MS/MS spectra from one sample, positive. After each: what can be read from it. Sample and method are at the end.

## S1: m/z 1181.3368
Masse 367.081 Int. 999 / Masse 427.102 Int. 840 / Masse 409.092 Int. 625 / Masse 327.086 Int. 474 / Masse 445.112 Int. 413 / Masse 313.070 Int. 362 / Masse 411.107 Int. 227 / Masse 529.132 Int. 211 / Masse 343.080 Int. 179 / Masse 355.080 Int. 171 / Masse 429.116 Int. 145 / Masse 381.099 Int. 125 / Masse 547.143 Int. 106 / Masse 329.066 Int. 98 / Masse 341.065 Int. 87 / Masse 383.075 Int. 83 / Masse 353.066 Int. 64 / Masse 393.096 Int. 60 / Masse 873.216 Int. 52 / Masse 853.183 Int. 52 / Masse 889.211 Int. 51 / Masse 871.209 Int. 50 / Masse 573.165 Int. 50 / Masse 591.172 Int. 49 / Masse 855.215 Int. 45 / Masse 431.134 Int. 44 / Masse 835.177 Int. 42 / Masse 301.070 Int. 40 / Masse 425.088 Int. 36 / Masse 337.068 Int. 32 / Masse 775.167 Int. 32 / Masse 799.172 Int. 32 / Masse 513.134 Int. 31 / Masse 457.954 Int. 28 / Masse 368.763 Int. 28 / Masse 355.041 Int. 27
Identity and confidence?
Ion formula C56H61O28+; adduct and structure open. A better scan would help confirm this. Retention time: 6.0 min.
Peak assignments: 301.070 C16H13O6+; 313.070 C17H13O6+; 327.086 C18H15O6+; 329.066 C17H13O7+; 341.065 C18H13O7+; 343.080 C18H15O7+; 353.066 C19H13O7+; 367.081 C20H15O7+; 381.099 C21H17O7+; 383.075 C20H15O8+; 393.096 C22H17O7+; 409.092 C22H17O8+; 411.107 C22H19O8+; 427.102 C22H19O9+; 431.134 C22H23O9+; 445.112 C22H21O10+; 835.177 C33H39O25+; 853.183 C40H37O21+; 855.215 C44H39O18+; 871.209 C44H39O19+; 873.216 C33H45O27+; 889.211 C33H45O28+

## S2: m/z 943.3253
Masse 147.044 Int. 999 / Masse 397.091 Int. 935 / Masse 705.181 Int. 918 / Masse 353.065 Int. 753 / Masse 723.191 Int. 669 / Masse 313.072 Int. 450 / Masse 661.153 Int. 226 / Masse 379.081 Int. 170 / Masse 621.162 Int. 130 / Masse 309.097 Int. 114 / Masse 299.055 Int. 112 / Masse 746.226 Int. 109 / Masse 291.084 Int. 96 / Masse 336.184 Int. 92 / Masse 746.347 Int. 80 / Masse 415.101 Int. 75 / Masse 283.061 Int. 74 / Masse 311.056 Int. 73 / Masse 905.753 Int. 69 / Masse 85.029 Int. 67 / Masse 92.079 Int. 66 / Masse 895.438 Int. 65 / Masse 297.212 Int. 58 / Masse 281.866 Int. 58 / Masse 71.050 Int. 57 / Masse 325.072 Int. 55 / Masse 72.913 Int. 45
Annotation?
Likely formula C44H56O21 ([M+Na]+, ion C44H56NaO21+). Another ion of the same compound would help confirm this. Retention time: 5.9 min.
Peak assignments: 71.050 C4H7O+; 85.029 C4H5O2+; 147.044 C9H7O2+; 283.061 C16H11O5+; 291.084 C13H16NaO6+; 299.055 C16H11O6+; 309.097 C15H17O7+; 311.056 C17H11O6+; 313.072 C17H13O6+; 325.072 C18H13O6+; 661.153 C32H30NaO14+; 705.181 C34H34NaO15+; 723.191 C34H36NaO16+

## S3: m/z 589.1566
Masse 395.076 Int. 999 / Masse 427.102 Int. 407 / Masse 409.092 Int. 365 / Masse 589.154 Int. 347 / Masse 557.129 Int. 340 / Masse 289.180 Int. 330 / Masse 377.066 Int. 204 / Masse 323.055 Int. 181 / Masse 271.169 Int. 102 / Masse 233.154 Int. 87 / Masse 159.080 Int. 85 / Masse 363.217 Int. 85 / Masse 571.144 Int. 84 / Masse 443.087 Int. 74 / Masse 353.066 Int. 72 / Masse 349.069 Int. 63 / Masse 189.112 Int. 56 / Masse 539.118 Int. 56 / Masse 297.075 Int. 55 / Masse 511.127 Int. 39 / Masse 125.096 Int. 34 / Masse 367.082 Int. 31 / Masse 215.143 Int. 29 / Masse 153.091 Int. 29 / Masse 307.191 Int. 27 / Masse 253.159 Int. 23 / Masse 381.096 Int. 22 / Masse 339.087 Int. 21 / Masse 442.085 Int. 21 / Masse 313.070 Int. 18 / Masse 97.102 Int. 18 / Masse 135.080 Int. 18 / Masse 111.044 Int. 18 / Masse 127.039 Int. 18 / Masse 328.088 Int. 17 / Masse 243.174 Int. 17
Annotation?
Best ion formula, uncertain: C28H29O14+. Retention time: 5.9 min.
Peak assignments: 159.080 C11H11O+; 189.112 C9H17O4+; 233.154 C15H21O2+; 271.169 C18H23O2+; 297.075 C17H13O5+; 323.055 C18H11O6+; 353.066 C19H13O7+; 377.066 C21H13O7+; 395.076 C21H15O8+; 409.092 C22H17O8+; 427.102 C22H19O9+; 539.118 C27H23O12+; 557.129 C27H25O13+; 571.144 C28H27O13+; 589.154 precursor

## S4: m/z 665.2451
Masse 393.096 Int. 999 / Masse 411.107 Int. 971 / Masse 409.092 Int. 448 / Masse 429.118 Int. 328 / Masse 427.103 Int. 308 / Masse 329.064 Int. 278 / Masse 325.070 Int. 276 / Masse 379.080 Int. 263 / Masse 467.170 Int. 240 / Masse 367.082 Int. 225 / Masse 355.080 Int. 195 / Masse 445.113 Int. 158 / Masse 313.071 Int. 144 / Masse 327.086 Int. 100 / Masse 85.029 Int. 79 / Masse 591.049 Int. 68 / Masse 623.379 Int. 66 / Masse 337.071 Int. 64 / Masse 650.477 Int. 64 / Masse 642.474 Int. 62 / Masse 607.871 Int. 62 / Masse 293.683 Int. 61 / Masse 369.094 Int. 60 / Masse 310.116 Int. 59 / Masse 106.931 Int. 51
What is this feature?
Likely formula C32H40O15 ([M+H]+, ion C32H41O15+). Retention time: 5.9 min.
Peak assignments: 85.029 C4H5O2+; 313.071 C17H13O6+; 325.070 C18H13O6+; 327.086 C18H15O6+; 329.064 C17H13O7+; 337.071 C19H13O6+; 367.082 C20H15O7+; 411.107 C22H19O8+; 427.103 C22H19O9+; 429.118 C22H21O9+; 445.113 C22H21O10+; 467.170 C26H27O8+

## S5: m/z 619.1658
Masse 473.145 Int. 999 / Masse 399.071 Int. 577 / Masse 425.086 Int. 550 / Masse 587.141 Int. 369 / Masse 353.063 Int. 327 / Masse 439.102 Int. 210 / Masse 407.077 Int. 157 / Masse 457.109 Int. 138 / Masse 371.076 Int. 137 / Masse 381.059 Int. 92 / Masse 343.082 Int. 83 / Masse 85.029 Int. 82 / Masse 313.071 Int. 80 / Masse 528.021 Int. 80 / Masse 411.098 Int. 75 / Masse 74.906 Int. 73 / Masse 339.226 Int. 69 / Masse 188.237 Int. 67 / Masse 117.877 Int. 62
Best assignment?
Ion formula C29H31O15+; adduct and structure open. A better scan would help confirm this. Retention time: 5.9 min.
Peak assignments: 85.029 C4H5O2+; 313.071 C17H13O6+; 343.082 C18H15O7+; 371.076 C19H15O8+; 381.059 C20H13O8+; 399.071 C20H15O9+; 407.077 C22H15O8+; 425.086 C22H17O9+; 439.102 C23H19O9+; 473.145 C24H25O10+; 587.141 C28H27O14+

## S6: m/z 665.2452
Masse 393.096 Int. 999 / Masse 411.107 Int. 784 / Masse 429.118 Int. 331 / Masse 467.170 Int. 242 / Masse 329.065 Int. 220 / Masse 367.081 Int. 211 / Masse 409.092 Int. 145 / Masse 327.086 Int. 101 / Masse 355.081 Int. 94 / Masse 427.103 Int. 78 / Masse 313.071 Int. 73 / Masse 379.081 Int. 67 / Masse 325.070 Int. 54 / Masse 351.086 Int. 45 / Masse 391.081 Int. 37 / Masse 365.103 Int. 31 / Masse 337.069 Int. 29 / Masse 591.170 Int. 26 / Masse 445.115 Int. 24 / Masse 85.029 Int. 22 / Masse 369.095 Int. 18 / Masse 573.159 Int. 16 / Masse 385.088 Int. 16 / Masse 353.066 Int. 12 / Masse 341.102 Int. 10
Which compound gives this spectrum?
Likely formula C32H40O15 ([M+H]+, ion C32H41O15+). Retention time: 5.9 min.
Peak assignments: 313.071 C17H13O6+; 325.070 C18H13O6+; 327.086 C18H15O6+; 329.065 C17H13O7+; 351.086 C20H15O6+; 355.081 C19H15O7+; 367.081 C20H15O7+; 411.107 C22H19O8+; 427.103 C22H19O9+; 429.118 C22H21O9+; 467.170 C26H27O8+

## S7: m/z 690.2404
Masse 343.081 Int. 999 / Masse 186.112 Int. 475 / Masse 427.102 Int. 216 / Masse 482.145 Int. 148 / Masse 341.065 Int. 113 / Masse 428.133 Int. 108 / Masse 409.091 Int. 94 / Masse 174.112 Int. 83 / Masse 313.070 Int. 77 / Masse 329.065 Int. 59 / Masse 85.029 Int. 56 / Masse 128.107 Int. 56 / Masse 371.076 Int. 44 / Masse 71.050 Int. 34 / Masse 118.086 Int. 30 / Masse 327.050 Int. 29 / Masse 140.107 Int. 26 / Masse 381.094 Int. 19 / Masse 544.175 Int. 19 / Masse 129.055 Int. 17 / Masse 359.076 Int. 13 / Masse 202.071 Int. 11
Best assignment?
By mass alone: 85.029 C4H5O2+. Ranked ion formulas (unconfirmed): C33H40NO15+, score 0.42. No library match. Retention time: 6.0 min.

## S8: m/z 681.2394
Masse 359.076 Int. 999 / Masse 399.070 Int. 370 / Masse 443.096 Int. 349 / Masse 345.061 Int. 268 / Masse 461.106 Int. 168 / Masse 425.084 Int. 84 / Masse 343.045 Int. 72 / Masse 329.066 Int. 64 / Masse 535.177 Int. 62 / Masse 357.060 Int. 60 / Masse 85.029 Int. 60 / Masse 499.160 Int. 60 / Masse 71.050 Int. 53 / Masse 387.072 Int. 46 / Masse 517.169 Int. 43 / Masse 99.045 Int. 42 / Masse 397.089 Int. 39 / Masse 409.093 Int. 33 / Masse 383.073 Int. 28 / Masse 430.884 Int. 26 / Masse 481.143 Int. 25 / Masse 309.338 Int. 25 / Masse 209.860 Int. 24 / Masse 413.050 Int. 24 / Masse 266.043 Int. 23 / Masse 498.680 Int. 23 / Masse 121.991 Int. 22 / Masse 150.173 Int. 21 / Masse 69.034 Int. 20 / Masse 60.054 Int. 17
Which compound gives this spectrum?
Likely formula C32H40O16 ([M+H]+, ion C32H41O16+). Retention time: 6.0 min.
Peak assignments: 71.050 C4H7O+; 85.029 C4H5O2+; 99.045 C5H7O2+; 329.066 C17H13O7+; 343.045 C17H11O8+; 345.061 C17H13O8+; 357.060 C18H13O8+; 359.076 C18H15O8+; 387.072 C19H15O9+; 399.070 C20H15O9+; 443.096 C22H19O10+; 461.106 C22H21O11+; 499.160 C26H27O10+; 517.169 C26H29O11+

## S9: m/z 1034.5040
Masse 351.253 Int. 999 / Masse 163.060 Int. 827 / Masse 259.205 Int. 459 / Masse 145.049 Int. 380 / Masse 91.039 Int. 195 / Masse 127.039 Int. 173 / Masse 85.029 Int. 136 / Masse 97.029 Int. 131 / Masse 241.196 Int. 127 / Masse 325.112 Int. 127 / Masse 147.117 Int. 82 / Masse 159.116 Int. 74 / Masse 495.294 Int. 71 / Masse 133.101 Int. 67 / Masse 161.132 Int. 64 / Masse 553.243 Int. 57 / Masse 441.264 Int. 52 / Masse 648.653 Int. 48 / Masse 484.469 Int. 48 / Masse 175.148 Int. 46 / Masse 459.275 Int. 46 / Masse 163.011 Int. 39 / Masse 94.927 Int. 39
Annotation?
By mass alone: 161.132 C12H17+, 159.116 C12H15+, 147.117 C11H15+, 133.101 C10H13+, 127.039 C6H7O3+, 97.029 C5H5O2+, 91.039 C3H7O3+, 85.029 C4H5O2+. No formula scored well. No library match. Retention time: 6.0 min.

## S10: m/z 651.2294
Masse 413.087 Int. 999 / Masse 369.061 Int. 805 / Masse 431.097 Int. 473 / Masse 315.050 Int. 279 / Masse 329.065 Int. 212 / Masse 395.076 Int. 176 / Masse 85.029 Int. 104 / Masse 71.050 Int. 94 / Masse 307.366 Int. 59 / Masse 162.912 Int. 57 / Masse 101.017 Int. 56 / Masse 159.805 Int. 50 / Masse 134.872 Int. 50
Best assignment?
Best ion formula, uncertain: C31H39O15+. Retention time: 5.9 min.
Peak assignments: 71.050 C4H7O+; 85.029 C4H5O2+; 315.050 C16H11O7+; 329.065 C17H13O7+; 369.061 C19H13O8+; 413.087 C21H17O9+; 431.097 C21H19O10+

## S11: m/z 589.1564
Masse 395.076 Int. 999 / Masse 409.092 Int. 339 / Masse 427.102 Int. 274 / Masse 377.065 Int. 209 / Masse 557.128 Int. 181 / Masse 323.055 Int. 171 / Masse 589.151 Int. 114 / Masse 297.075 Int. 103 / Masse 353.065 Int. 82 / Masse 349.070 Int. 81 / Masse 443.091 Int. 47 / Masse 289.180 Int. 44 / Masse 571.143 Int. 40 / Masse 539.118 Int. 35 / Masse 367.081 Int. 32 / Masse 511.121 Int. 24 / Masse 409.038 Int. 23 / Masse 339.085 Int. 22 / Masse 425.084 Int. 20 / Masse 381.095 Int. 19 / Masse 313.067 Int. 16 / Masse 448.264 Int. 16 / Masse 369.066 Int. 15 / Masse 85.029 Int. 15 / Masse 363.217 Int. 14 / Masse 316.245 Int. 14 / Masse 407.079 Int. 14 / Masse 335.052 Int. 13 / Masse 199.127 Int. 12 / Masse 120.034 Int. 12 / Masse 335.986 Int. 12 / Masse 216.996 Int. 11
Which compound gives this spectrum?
Best ion formula, uncertain: C28H29O14+. Retention time: 5.9 min.
Peak assignments: 297.075 C17H13O5+; 323.055 C18H11O6+; 349.070 C20H13O6+; 353.065 C19H13O7+; 377.065 C21H13O7+; 395.076 C21H15O8+; 409.092 C22H17O8+; 427.102 C22H19O9+; 557.128 C27H25O13+; 571.143 C28H27O13+; 589.151 precursor

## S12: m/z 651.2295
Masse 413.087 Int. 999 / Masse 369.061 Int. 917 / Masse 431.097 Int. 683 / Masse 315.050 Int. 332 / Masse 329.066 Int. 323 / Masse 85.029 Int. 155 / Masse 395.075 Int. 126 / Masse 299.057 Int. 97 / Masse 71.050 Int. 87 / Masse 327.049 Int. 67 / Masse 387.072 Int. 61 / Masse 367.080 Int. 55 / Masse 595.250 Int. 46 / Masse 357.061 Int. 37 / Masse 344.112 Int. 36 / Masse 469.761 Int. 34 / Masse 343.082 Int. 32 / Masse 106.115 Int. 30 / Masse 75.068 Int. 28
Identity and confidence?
Best ion formula, uncertain: C31H39O15+. Retention time: 5.9 min.
Peak assignments: 71.050 C4H7O+; 85.029 C4H5O2+; 299.057 C16H11O6+; 315.050 C16H11O7+; 327.049 C17H11O7+; 329.066 C17H13O7+; 367.080 C20H15O7+; 369.061 C19H13O8+; 387.072 C19H15O9+; 413.087 C21H17O9+; 431.097 C21H19O10+

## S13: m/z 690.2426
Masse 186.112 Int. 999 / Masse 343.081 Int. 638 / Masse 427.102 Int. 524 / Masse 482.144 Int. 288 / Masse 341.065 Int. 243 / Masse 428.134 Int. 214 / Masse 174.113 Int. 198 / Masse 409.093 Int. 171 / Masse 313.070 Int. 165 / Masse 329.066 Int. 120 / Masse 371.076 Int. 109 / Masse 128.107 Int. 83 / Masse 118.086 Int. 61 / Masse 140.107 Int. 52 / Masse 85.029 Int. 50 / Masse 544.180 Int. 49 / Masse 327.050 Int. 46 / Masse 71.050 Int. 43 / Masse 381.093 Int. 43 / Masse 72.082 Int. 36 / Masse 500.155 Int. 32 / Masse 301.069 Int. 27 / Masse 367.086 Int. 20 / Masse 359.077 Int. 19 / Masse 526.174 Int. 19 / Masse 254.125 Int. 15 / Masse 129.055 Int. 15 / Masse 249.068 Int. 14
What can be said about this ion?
Best ion formula, uncertain: C32H42NaO15+. The selected precursor is its M+1 isotope peak. Retention time: 6.0 min.

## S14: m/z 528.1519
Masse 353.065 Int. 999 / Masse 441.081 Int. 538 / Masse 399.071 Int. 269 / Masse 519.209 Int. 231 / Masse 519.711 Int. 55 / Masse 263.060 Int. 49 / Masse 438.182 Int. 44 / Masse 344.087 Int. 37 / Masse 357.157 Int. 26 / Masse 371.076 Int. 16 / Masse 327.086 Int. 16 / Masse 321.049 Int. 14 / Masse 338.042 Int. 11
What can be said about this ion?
Ranked ion formulas (unconfirmed): C26H26NO11+, score 0.14. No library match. Retention time: 6.0 min.

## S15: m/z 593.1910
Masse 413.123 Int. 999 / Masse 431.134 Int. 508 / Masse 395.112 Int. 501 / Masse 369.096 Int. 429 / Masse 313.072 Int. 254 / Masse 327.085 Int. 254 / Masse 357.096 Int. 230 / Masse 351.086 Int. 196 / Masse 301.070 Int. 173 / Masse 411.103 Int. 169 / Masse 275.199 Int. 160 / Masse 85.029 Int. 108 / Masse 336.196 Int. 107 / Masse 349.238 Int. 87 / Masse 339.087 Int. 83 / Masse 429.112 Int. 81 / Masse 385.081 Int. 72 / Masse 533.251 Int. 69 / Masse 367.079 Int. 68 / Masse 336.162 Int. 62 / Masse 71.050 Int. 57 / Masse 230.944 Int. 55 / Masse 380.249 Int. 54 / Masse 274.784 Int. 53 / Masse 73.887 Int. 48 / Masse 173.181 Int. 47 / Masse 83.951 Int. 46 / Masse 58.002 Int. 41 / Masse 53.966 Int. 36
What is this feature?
By mass alone: 85.029 C4H5O2+, 71.050 C4H7O+. No formula scored well. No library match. Retention time: 6.0 min.

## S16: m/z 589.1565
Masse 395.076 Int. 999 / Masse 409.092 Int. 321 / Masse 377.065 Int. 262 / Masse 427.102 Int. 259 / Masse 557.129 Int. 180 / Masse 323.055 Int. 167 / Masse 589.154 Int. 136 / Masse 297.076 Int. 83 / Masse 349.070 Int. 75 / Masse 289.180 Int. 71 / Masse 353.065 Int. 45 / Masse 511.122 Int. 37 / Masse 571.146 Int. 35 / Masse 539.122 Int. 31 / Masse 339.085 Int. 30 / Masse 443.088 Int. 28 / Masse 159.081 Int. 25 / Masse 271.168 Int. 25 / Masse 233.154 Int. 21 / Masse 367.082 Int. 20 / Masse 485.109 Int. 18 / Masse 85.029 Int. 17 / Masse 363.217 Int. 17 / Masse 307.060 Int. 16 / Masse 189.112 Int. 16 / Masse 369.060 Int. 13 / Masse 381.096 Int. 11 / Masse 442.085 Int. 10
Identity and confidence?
Best ion formula, uncertain: C28H29O14+. Retention time: 5.9 min.
Peak assignments: 297.076 C17H13O5+; 323.055 C18H11O6+; 349.070 C20H13O6+; 353.065 C19H13O7+; 377.065 C21H13O7+; 395.076 C21H15O8+; 409.092 C22H17O8+; 427.102 C22H19O9+; 557.129 C27H25O13+; 589.154 precursor

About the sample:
Species: Senna hebecarpa
MS platform: Orbitrap Fusion
Sample metadata: setting: botanical garden, adult live plants
Title: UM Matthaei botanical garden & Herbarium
